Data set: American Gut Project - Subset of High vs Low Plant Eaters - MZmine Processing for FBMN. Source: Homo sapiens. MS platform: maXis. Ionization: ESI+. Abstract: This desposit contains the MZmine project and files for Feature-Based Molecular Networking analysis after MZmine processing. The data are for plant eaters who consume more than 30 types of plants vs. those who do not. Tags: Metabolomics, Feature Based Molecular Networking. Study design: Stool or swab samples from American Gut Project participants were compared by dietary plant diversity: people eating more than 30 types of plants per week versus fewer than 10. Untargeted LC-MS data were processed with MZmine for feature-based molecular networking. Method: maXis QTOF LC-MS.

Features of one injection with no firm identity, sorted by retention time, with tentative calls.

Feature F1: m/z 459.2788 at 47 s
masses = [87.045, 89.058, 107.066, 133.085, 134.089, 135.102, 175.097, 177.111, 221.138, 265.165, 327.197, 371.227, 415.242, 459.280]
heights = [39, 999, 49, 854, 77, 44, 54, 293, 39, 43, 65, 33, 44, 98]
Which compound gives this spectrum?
[M+H]+ of C20H42O11, probably decaethylene glycol, OCCOCCOCCOCCOCCOCCOCCOCCOCCOCCO. This scan alone may not settle the call. Confidence 0.77.
Peaks: 89.058 = C4H9O2+ (piece *CCOCCO); 133.085 = C6H13O3+ (piece *CCOCCOCCO); 177.111 = C8H17O4+ (piece *CCOCCOCCOCCO); 459.280 = precursor
Structure candidates for C20H42O11 [M+H]+, most likely first: decaethylene glycol, OCCOCCOCCOCCOCCOCCOCCOCCOCCOCCO, p=0.77; something else, p=0.23

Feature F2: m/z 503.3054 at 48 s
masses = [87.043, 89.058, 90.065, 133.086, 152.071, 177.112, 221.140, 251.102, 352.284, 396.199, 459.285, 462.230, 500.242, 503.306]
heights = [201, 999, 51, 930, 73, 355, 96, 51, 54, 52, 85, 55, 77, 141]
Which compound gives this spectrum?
[M+H]+ of C22H46O12, probably undecaethylene glycol, OCCOCCOCCOCCOCCOCCOCCOCCOCCOCCOCCO. This scan alone may not settle the call. Confidence 0.78.
Peaks: 87.043 = C4H7O2+; 89.058 = C4H9O2+ (piece *CCOCCO); 133.086 = C6H13O3+ (piece *CCOCCOCCO); 177.112 = C8H17O4+ (piece *CCOCCOCCOCCO); 503.306 = precursor
Structure candidates for C22H46O12 [M+H]+, most likely first: undecaethylene glycol, OCCOCCOCCOCCOCCOCCOCCOCCOCCOCCOCCO, p=0.78; something else, p=0.22

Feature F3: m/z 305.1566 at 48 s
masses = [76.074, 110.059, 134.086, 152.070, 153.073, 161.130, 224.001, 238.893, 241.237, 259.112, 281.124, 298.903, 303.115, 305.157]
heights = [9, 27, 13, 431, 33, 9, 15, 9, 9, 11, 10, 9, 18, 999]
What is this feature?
Tentative composition C12H26NaO7+. This ion alone may not settle the call.

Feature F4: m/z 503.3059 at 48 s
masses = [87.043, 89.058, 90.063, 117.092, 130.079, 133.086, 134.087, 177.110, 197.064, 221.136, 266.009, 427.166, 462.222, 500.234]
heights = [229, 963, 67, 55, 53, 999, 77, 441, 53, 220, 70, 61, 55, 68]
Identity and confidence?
[M+H]+ of C22H46O12, probably undecaethylene glycol, OCCOCCOCCOCCOCCOCCOCCOCCOCCOCCOCCO. Likely class: Organooxygen compounds. This scan alone may not settle the call. Confidence 0.79.
Peaks: 87.043 = C4H7O2+; 133.086 = C6H13O3+ (piece *CCOCCOCCO); 177.110 = C8H17O4+ (piece *CCOCCOCCOCCO); 197.064 = C6H13O7+; 221.136 = C10H21O5+ (piece *CCOCCOCCOCCOCCO)
Structure candidates for C22H46O12 [M+H]+, most likely first: undecaethylene glycol, OCCOCCOCCOCCOCCOCCOCCOCCOCCOCCOCCO, p=0.79; something else, p=0.21

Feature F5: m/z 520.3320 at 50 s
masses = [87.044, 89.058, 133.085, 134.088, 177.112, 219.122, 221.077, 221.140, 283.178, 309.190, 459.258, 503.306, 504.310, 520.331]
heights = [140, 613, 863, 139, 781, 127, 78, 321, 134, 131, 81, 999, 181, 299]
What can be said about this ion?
Ion formula C22H50NO12+; adduct and structure open. This scan alone may not settle the call. Confidence 0.97.
Peaks: 87.044 = C4H7O2+; 133.085 = C6H13O3+; 177.112 = C8H17O4+; 219.122 = C10H19O5+; 221.140 = C13H19NO2+•; 520.331 = precursor

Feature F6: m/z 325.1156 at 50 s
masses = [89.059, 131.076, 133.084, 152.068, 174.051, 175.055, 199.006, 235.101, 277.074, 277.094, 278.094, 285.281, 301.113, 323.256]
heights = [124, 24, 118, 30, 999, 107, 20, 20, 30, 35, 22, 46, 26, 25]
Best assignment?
Tentative composition C16H18N2NaO4+. Confidence 0.58.
Peaks: 174.051 = C8H9NNaO2+

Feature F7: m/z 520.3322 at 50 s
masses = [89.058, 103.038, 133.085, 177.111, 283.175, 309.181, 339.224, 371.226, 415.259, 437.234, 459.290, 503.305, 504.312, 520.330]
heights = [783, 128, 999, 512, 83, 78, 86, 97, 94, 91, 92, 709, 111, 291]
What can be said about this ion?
[M+NH4]+ of C22H46O12, probably undecaethylene glycol, OCCOCCOCCOCCOCCOCCOCCOCCOCCOCCOCCO. Likely class: Organooxygen compounds. Confidence 0.83.
Peaks: 103.038 = C4H7O3+; 133.085 = C6H13O3+ (piece *CCOCCOCCO); 177.111 = C8H17O4+ (piece *CCOCCOCCOCCO); 371.226 = C16H35O9+ (piece *OCCOCCOCCOCCOCCOCCOCCOCCO); 520.330 = precursor
Structure candidates for C22H46O12 [M+NH4]+, most likely first: undecaethylene glycol, OCCOCCOCCOCCOCCOCCOCCOCCOCCOCCOCCO, p=0.83; something else, p=0.17

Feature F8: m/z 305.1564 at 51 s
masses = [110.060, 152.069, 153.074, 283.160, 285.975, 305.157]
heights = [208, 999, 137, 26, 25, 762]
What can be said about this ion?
Small ions: 152.069 C8H10NO2+, 110.060 C6H8NO+. Formula: undetermined. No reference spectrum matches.

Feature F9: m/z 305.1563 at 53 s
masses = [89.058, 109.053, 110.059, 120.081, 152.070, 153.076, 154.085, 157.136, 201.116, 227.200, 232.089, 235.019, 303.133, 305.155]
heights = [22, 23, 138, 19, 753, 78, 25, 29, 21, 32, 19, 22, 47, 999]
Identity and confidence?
Small ions: 152.070 C8H10NO2+. Formula: undetermined. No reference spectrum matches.

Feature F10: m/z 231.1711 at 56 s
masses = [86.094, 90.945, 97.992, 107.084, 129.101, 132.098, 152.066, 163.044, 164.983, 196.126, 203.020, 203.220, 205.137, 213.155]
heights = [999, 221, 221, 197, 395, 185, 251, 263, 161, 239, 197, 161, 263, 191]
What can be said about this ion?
Tentative composition C11H23N2O3+. This scan alone may not settle the call.

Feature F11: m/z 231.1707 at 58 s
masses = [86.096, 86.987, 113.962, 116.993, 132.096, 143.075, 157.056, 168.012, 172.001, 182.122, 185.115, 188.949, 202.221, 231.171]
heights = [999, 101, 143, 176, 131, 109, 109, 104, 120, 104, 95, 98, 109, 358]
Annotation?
Ion formula C11H23N2O3+; adduct and structure open. This scan alone may not settle the call.

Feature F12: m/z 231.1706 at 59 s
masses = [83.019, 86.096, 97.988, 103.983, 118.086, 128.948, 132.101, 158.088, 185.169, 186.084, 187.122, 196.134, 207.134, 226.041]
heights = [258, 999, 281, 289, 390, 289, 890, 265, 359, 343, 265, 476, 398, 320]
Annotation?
Ion formula C11H23N2O3+; adduct and structure open.

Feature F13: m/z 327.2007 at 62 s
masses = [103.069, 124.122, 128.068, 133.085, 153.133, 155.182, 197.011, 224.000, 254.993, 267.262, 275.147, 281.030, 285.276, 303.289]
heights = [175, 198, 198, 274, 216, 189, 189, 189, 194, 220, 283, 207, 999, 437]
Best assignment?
Tentative composition C14H31O8+. This scan alone may not settle the call. Much of the strong signal is not assigned to this ion.

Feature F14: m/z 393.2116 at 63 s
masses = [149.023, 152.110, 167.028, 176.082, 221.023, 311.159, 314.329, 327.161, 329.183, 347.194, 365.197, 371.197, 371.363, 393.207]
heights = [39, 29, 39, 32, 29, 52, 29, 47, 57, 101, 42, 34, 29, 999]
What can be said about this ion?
Formula: undetermined. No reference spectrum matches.

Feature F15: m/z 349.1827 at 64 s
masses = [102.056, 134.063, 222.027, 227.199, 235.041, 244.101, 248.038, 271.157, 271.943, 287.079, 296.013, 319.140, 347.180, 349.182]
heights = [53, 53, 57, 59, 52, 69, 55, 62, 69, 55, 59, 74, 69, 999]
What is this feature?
Tentative composition C14H30NaO8+. This ion alone may not settle the call.

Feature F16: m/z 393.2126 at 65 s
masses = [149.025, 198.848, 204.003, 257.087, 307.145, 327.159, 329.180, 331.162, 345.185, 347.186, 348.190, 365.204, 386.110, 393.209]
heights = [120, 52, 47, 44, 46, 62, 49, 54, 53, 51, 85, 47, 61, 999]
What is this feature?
Mass differences fit CH3NO to 348.190. Formula: undetermined. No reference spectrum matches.

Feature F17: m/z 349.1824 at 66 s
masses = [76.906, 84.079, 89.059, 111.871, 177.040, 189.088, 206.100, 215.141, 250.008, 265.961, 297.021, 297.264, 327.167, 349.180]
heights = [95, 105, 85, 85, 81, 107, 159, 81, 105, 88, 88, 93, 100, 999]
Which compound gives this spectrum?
Small ions: 89.059 C4H9O2+. Often a marker: 89.059 (polyethylene glycol unit); isomers are possible. Formula: undetermined. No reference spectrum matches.

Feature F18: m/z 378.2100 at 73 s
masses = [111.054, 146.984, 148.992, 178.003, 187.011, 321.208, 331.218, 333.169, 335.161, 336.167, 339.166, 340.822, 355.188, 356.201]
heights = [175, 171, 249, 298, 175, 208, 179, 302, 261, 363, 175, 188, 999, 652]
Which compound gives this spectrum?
Small ions: 111.054 C5H7N2O+. Formula: undetermined. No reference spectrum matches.

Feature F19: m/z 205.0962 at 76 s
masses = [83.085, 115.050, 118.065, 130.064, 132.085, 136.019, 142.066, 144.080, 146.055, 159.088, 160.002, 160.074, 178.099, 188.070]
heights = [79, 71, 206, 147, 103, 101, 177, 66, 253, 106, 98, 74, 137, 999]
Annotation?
[M+H]+ of C11H12N2O2, probably Tryptophan, NC(Cc1c[nH]c2ccccc12)C(=O)O. Likely class: Indoles and derivatives. Confidence 0.79.
Peaks: 115.050 = C4H7N2O2+; 118.065 = C8H8N+ (piece *c1c[nH]c2ccccc12); 130.064 = C9H8N+ indolylmethyl (quinolinium); 144.080 = C10H10N+; 160.074 = C10H10NO+; 188.070 = C11H10NO2+
Structure candidates for C11H12N2O2 [M+H]+, most likely first: Tryptophan, NC(Cc1c[nH]c2ccccc12)C(=O)O, p=0.79; something else, p=0.21

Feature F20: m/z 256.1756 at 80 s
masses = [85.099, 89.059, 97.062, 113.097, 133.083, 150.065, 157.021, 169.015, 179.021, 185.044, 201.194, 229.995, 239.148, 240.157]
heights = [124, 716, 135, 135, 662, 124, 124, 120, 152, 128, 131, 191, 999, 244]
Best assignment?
Tentative composition C10H26NO6+.

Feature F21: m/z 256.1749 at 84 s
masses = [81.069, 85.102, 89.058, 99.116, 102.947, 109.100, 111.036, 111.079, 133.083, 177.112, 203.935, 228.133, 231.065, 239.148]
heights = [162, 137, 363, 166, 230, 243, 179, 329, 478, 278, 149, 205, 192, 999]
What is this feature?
Ion formula C10H26NO6+; adduct and structure open. This scan alone may not settle the call. Much of the strong signal is not assigned to this ion.

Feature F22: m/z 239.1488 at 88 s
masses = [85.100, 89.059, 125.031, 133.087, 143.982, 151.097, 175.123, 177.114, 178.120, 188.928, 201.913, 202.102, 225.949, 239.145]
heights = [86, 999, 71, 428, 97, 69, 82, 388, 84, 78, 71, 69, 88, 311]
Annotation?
Tentatively pentaethylene glycol, OCCOCCOCCOCCOCCO (C10H22O6, [M+H]+). Confidence 0.60.
Peaks: 89.059 = C4H9O2+; 239.145 = precursor
Structure candidates for C10H22O6 [M+H]+, most likely first: pentaethylene glycol, OCCOCCOCCOCCOCCO, p=0.60; something else, p=0.40

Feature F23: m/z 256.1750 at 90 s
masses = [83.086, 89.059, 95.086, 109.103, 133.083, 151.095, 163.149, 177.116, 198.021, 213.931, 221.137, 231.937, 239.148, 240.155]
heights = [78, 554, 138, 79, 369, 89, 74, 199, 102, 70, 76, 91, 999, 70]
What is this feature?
Tentatively pentaethylene glycol, OCCOCCOCCOCCOCCO (C10H22O6, [M+NH4]+). This ion alone may not settle the call. Confidence 0.51.
Peaks: 89.059 = C4H9O2+; 151.095 = C6H15O4+; 221.137 = C10H21O5+; 239.148 = C10H23O6+

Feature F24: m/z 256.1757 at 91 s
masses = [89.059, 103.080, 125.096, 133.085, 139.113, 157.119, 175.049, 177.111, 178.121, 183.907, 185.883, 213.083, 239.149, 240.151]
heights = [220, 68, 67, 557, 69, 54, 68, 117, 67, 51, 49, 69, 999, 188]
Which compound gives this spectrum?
Ion formula C10H26NO6+; adduct and structure open. This ion alone may not settle the call.

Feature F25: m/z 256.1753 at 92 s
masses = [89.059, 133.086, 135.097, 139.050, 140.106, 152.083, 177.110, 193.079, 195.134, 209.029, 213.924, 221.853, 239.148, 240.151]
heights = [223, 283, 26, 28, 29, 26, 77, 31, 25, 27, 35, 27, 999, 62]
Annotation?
[M+NH4]+ of C10H22O6, probably pentaethylene glycol, OCCOCCOCCOCCOCCO. Likely class: Organooxygen compounds. Confidence 0.70.
Peaks: 89.059 = C4H9O2+ (piece *CCOCCO); 133.086 = C6H13O3+ (piece *CCOCCOCCO); 177.110 = C8H17O4+ (piece *CCOCCOCCOCCO); 239.148 = C10H23O6+
Structure candidates for C10H22O6 [M+NH4]+, most likely first: pentaethylene glycol, OCCOCCOCCOCCOCCO, p=0.70; something else, p=0.30

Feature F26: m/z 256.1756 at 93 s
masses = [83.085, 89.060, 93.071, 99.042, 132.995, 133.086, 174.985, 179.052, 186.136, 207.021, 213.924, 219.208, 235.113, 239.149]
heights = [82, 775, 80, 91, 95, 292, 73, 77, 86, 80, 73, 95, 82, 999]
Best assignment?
Ion formula C10H26NO6+; adduct and structure open. This ion alone may not settle the call.

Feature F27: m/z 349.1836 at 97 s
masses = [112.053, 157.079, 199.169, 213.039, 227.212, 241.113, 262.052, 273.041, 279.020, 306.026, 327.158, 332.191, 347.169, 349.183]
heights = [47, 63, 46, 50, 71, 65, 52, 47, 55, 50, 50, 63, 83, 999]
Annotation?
Tentative composition C14H30NaO8+. This ion alone may not settle the call.

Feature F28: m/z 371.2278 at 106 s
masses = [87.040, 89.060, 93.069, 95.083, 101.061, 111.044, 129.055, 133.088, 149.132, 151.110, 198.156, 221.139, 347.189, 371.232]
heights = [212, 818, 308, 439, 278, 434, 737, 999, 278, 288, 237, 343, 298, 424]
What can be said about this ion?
Small ions: 111.044 C6H7O2+, 89.060 C4H9O2+. Often a marker: 89.060 (polyethylene glycol unit); isomers are possible. Formula: undetermined. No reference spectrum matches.

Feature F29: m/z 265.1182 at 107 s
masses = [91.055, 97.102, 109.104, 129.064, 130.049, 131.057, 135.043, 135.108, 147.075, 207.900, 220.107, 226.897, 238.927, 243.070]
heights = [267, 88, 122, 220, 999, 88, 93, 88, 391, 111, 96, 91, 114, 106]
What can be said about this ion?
Tentatively Phenylacetylglutamine, NC(=O)CCC(NC(=O)Cc1ccccc1)C(=O)O (C13H16N2O4, [M+H]+). Likely class: Carboxylic acids and derivatives. Confidence 0.58.
Peaks: 129.064 = C5H9N2O2+; 130.049 = C5H8NO3+; 135.043 = C8H7O2+; 147.075 = C5H11N2O3+
Structure candidates for C13H16N2O4 [M+H]+, most likely first: Phenylacetylglutamine, NC(=O)CCC(NC(=O)Cc1ccccc1)C(=O)O, p=0.58; something else, p=0.42
